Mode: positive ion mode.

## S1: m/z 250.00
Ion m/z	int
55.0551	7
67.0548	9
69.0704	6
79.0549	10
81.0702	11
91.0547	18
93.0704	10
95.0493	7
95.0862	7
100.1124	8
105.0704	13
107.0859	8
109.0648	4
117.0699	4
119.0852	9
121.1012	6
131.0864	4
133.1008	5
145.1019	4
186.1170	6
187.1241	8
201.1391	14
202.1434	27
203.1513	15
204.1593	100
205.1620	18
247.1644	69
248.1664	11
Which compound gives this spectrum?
Small ions: 95.0493 C6H7O+. Retention time: 8.9 min.

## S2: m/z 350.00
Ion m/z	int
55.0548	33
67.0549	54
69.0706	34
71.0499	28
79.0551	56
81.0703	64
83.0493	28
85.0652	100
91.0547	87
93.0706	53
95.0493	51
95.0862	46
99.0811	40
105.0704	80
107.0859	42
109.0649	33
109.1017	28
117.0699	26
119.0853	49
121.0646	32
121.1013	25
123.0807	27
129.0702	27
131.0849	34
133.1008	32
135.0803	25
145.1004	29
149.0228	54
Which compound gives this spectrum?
Small ions: 119.0853 C9H11+, 117.0699 C9H9+, 109.1017 C8H13+, 109.0649 C7H9O+, 107.0859 C8H11+, 105.0704 C8H9+, 95.0493 C6H7O+, 91.0547 C7H7+, 85.0652 C5H9O+, 83.0493 C5H7O+, 81.0703 C6H9+. Retention time: 8.9 min.

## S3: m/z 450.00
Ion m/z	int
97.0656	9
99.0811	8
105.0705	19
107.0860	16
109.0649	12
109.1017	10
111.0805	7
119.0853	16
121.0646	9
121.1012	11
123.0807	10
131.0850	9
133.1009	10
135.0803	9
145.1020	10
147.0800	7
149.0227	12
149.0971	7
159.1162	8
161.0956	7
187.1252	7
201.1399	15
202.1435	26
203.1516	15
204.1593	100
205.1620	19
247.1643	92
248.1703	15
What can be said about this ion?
Small ions: 119.0853 C9H11+, 111.0805 C7H11O+, 109.1017 C8H13+, 109.0649 C7H9O+, 107.0860 C8H11+. Retention time: 8.9 min.

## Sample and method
Source given for the study: Water
Study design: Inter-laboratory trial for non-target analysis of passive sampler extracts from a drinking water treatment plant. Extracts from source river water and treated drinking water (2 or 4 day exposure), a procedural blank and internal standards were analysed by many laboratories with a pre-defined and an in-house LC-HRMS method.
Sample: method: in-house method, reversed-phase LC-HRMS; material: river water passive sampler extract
Tags: Network
